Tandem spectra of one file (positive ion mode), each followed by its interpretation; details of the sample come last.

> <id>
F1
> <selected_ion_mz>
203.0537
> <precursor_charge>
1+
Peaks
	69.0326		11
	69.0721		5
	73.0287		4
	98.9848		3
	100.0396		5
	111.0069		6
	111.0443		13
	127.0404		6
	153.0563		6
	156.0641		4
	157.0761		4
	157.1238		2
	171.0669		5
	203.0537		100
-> Low-mass fragments fit 100.0396 C4H6NO2+, 73.0287 C3H5O2+. Eluted at 34 s.

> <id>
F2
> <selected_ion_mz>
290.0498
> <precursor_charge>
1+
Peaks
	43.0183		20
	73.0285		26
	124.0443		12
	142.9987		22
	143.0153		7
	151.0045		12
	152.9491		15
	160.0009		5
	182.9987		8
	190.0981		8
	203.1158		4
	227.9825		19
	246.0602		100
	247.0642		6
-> Neutral losses: CO2 to 246.0602. Low-mass fragments fit 73.0285 C3H5O2+, 43.0183 C2H3O+. Eluted at 51 s.

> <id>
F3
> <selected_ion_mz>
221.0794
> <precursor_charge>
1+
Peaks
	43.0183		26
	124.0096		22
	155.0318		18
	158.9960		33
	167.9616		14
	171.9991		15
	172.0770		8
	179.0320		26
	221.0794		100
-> Tentative composition C10H14NaO4+. Another ion of the same compound would help confirm this. Eluted at 53 s.

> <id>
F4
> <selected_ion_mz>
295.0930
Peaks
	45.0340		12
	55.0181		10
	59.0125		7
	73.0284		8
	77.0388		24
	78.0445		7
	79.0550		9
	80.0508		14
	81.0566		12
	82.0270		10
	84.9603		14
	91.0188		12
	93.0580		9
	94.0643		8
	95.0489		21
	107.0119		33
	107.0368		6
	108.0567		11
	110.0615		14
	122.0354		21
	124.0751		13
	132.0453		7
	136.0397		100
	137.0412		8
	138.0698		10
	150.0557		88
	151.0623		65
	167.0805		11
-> Low-mass fragments fit 110.0615 C6H8NO+, 80.0508 C5H6N+, 79.0550 C6H7+, 73.0284 C3H5O2+, 59.0125 C2H3O2+, 55.0181 C3H3O+, 45.0340 C2H5O+. Formula candidates: C13H15N2O6+ (score 0.25, explains 92%). Eluted at 63 s.

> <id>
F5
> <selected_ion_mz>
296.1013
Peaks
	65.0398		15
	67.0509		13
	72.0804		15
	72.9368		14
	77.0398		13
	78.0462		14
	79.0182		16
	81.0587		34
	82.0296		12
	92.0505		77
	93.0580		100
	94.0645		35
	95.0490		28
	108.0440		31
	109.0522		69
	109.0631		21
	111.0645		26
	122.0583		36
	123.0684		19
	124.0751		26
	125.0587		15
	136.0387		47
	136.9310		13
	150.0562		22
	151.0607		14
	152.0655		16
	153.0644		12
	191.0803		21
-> Low-mass fragments fit 111.0645 C4H7N4+, 82.0296 C4H4NO+, 72.0804 C4H10N+, 65.0398 C5H5+. Formula candidates: C16H14N3O3+ (score 0.49, explains 92%). Eluted at 64 s.

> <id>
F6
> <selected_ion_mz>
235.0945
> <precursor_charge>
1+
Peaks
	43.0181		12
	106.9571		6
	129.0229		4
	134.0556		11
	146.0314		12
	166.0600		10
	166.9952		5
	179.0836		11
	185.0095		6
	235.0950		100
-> Composition C11H16NaO4+; not identified further. Another ion of the same compound would help confirm this. Eluted at 70 s.

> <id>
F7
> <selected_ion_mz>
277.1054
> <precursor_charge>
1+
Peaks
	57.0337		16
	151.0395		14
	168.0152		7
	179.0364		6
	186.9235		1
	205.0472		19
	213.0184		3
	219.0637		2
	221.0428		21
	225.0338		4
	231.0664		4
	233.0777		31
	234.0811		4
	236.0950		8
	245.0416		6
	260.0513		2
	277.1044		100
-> Neutral losses: C4H8 to 221.0428. Formula candidates: C15H17O5+ (score 0.76, explains 58%). If right, neutral C15H16O5, [M+H]+. Under C15H17O5+: fragments: 233.0777 C13H13O4+, 231.0664 C13H11O4+, 221.0428 C11H9O5+, 219.0637 C12H11O4+, 205.0472 C11H9O4+, 151.0395 C8H7O3+, 57.0337 C3H5O+. Eluted at 71 s.

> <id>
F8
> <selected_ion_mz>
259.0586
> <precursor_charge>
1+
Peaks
	85.0845		5
	241.0471		100 (C12H10NaO4+)
	259.0574		93 (precursor)
-> Tentative composition C12H12NaO5+. Another ion of the same compound would help confirm this. Eluted at 97 s.

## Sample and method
Sample origin: Penicillium manginii
Instrument: 6545 Q-TOF LC/MS
Study design: Wild type Penicillium species were grown on different media to find what triggers production of the pigment phoenicin. Runs cover several media for P. atrosanguineum, and CY30 versus CY90 media for four species.
Genotype: wild type
Time: 11 days
Medium: CY90
Strain: 31230
Extract: diluted in acetonitrile
Study: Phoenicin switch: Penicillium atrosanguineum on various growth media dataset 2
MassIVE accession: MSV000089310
